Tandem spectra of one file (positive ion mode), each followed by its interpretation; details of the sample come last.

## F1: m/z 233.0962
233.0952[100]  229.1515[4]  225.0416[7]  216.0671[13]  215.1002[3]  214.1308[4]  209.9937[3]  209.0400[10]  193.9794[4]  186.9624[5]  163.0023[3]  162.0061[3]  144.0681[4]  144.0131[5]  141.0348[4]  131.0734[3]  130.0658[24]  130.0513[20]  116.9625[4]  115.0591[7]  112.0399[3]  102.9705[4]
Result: The ion is C9H17N2O3S+. This scan alone may not settle the call. Eluted at 100 s.

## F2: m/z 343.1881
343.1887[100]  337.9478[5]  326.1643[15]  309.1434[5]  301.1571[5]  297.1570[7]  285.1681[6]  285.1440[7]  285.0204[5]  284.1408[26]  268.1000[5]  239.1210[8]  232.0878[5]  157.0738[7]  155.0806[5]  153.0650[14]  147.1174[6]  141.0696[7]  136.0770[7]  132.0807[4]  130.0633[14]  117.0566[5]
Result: Ion formula probably C17H23N6O2+. Eluted at 95 s.

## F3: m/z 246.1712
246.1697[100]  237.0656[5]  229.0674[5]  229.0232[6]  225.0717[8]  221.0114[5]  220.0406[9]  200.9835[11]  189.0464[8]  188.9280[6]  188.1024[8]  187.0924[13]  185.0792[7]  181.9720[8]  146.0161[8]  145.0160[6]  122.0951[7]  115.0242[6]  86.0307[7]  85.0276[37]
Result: The ion is C12H24NO4+. This scan alone may not settle the call. Eluted at 101 s.

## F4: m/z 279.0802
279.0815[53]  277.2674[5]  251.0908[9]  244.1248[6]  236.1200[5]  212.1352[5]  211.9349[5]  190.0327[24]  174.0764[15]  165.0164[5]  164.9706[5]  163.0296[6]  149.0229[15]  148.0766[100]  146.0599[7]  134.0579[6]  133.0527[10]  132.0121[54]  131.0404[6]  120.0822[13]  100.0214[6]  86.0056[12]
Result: By mass alone: 149.0229 C8H5O3+. Possible markers: 149.0229 (phthalate). Eluted at 97 s.

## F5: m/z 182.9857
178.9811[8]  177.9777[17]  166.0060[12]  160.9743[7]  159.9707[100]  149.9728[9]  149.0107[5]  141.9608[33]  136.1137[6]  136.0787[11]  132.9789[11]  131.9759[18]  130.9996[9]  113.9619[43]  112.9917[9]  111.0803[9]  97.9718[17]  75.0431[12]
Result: Reads as inorganic or metal-containing ion. Confidence 0.80. Eluted at 101 s.

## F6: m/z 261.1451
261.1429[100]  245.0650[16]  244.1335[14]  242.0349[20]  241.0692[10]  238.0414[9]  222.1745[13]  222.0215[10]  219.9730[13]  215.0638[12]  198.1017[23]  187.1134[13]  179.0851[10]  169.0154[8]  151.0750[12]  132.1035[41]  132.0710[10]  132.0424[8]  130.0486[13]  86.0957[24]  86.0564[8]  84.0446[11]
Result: By mass alone: 84.0446 C4H6NO+. Possible markers: 84.0446 (glutamate or glutamine fragment). Eluted at 98 s.

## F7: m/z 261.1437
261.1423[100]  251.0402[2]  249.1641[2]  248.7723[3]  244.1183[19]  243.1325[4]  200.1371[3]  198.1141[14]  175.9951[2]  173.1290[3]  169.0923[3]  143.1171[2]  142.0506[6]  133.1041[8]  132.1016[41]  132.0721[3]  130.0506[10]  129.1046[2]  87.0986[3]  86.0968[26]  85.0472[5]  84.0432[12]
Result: Losses from the precursor: C5H7NO3 to 132.1016. By mass alone: 173.1290 C8H17N2O2+, 132.1016 C6H14NO2+, 86.0968 C5H12N+. Possible markers: 86.0968 (leucine or isoleucine immonium). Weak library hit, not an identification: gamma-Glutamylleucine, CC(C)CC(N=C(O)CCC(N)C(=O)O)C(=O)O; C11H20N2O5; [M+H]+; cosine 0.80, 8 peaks. Eluted at 95 s.

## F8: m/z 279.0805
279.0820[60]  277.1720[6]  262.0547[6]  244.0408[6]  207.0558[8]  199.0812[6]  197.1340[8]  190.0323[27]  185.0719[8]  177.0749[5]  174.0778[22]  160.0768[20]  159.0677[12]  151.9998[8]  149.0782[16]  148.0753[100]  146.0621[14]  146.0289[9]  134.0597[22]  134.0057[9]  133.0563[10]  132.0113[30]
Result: Formula candidates: C13H15N2O3S+ (45% of fragment height). If right, neutral C13H14N2O3S, [M+H]+. If C13H15N2O3S+: main product ions: 207.0558 C13H7N2O+, 190.0323 C10H8NOS+, 185.0719 C11H9N2O+, 148.0753 C9H10NO+, 134.0597 C8H8NO+, 134.0057 C7H4NS+, 132.0113 C4H6NO2S+. Eluted at 94 s.

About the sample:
Organism: Mus musculus
Instrument: Bruker impact HD (Q-TOF)
Preparation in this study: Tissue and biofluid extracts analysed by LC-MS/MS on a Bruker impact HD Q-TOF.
Treatment: saline (vehicle control)
Material: maternal small intestine
Time: embryonic day 17.5
Study: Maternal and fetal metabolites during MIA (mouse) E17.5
